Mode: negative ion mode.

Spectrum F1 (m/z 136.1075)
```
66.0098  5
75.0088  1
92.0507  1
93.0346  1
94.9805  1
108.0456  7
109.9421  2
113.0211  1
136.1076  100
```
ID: No annotation. Eluted at 361 s. CE 77.

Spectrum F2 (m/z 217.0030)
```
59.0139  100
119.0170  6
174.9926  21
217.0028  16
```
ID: Losses from the precursor: C2H2O to 174.9926. Fragments with one fitting formula: 59.0139 C2H3O2-. Candidate ion formulas, none certain: C4H11O6P2- (65% of fragment height). Eluted at 358 s. CE 77.

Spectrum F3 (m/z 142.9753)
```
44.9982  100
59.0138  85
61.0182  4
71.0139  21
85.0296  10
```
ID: Reads as salt cluster ion (C3H4O4K-). Confidence 0.97. Eluted at 361 s. CE 77.

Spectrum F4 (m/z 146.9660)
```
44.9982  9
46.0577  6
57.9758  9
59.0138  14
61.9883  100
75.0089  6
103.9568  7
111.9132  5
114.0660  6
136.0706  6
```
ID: No annotation. Eluted at 355 s. CE 77.

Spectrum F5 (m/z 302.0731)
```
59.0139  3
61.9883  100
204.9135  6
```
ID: Tentative composition C8H16NO11-. This ion alone may not settle the call. Confidence 0.75. Eluted at 354 s. CE 77.

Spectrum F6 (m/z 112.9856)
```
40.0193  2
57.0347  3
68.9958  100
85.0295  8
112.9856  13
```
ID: [M-H]- of C2HF3O2, probably Trifluoroacetic acid, O=C(O)C(F)(F)F. Class: Carboxylic acids and derivatives. Confidence 0.82. Eluted at 358 s. CE 77.
Possible structures for C2HF3O2 [M-H]- (probability): Trifluoroacetic acid, O=C(O)C(F)(F)F: 0.82; other: 0.18
Peak assignments: 68.9958: CF3- (loss of CO2); 112.9856: C2F3O2- (precursor)

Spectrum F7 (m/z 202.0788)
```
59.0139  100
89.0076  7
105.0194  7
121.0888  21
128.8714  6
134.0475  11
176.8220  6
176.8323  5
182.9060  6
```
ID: No confident match or formula. Eluted at 359 s. CE 77.

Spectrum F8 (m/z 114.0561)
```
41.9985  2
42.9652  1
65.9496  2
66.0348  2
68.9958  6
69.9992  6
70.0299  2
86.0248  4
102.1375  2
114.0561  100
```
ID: Composition C5H8NO2-; not identified further. Eluted at 355 s. CE 77.

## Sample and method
Species: Mus musculus
Mass spectrometer: Thermo orbitrap exploris 240
Preparation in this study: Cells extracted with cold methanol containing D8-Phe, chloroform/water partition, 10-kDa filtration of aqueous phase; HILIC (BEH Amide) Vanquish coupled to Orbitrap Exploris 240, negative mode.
Sample: treatment: 13C-labelled BCAA (Leu, Ile, Val) tracer; material: differentiated brown adipocytes; genotype: control (empty vector); time: 6 h; Cell
Study: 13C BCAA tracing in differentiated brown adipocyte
